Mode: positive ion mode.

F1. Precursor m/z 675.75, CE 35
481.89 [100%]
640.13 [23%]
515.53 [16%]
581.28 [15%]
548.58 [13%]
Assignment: Likely inorganic or metal-containing ion. Estimated probability 0.65. It comes off at 51.6 min.

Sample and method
Instrument: LTQ-FT (Thermo Fisher Scientific)
Run details: blank injection
Dataset: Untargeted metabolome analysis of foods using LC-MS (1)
